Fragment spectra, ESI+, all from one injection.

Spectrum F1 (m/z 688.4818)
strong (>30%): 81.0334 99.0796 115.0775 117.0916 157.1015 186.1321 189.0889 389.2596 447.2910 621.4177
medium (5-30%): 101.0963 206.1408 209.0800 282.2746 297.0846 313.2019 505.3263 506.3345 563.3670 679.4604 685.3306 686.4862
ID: Low-mass fragments fit 157.1015 C12H13+, 117.0916 C6H13O2+. No confident formula. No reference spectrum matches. Eluted at 7.9 min.

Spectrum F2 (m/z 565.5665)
strong (>30%): 282.2796 [C18H36NO+] 310.3087 [C20H40NO+] 327.3367 [C20H43N2O+]
medium (5-30%): 251.1262 281.2973 282.2398 283.2864 299.3073 [C18H39N2O+] 309.3224 311.3139 565.5728
weak (<5%): 199.0890 203.7614 213.1138 263.1590 327.2879 337.1055 365.1367 432.0908 452.4097 468.7406 519.3239
ID: [M+H]+ of C36H72N2O2; probably N-[2-(hexadecanoylamino)ethyl]octadecanamide, CCCCCCCCCCCCCCCCCC(=O)NCCNC(=O)CCCCCCCCCCCCCCC or a near isomer. Eluted at 8.0 min.
Ranked candidates for C36H72N2O2 [M+H]+: N-[2-(hexadecanoylamino)ethyl]octadecanamide, CCCCCCCCCCCCCCCCCC(=O)NCCNC(=O)CCCCCCCCCCCCCCC, p=0.71 | not listed, p=0.29

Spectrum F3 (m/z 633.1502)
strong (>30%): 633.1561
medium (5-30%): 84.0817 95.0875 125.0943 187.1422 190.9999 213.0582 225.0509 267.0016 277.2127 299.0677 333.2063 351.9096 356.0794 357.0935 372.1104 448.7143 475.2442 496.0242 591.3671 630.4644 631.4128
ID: Low-mass fragments fit 84.0817 C5H10N+. Often a marker: 84.0817 (lysine or pipecolate immonium); isomers are possible. No confident formula. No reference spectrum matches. Eluted at 7.9 min.

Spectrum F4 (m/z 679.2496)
strong (>30%): 337.1051 365.1360
medium (5-30%): 83.0858 [C6H11+] 87.0433 [C4H7O2+] 99.0794 [C6H11O+] 111.1142 156.0065 195.1478 [C11H19N2O+] 231.1540 231.2215 273.2539 280.1593 281.0876 [C11H13N4O5+] 333.1917 338.1119 [C18H16N3O4+] 365.1982 366.1376 401.2241 437.1531 536.5554 675.4426 676.4847
ID: Tentative composition C36H35N6O8+. This scan alone may not settle the call. Eluted at 8.0 min.

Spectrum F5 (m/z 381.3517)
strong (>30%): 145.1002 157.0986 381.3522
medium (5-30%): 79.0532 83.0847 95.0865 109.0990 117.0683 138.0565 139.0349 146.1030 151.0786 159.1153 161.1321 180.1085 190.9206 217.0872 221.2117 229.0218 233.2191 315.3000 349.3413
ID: Tentative composition C28H45+. This scan alone may not settle the call. Some main peaks are unassigned, so the spectrum may be mixed. Eluted at 7.8 min.

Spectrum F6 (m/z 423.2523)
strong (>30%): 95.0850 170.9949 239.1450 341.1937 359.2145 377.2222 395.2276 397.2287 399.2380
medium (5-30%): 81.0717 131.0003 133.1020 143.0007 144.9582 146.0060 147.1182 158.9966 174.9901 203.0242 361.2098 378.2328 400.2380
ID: Low-mass fragments fit 133.1020 C10H13+, 95.0850 C7H11+. No confident formula. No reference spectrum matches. Eluted at 7.9 min.

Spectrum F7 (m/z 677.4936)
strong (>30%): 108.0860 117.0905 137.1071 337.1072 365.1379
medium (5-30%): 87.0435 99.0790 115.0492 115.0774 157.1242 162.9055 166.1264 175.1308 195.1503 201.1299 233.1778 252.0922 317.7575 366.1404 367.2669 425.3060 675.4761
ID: Low-mass fragments fit 137.1071 C8H13N2+, 115.0492 C4H7N2O2+, 87.0435 C4H7O2+. No confident formula. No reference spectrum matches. Eluted at 7.9 min.

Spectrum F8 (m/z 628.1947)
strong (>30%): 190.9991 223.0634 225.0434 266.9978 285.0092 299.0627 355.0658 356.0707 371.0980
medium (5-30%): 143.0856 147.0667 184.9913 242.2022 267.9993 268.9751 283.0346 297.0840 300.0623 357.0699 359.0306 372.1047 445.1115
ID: Reads as siloxane background ion. Eluted at 7.9 min.

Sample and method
Organism: Homo sapiens
Acquired on: maXis
Preparation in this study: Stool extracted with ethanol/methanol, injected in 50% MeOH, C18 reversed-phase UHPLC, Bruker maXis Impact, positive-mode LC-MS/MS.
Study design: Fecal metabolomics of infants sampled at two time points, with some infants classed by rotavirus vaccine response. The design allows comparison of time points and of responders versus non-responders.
Sample: extract: ethanol extraction; material: stool; recent antibiotic use: <6 months
Data set: CMI - UVA Fecal Metabolomics 10.11.2018
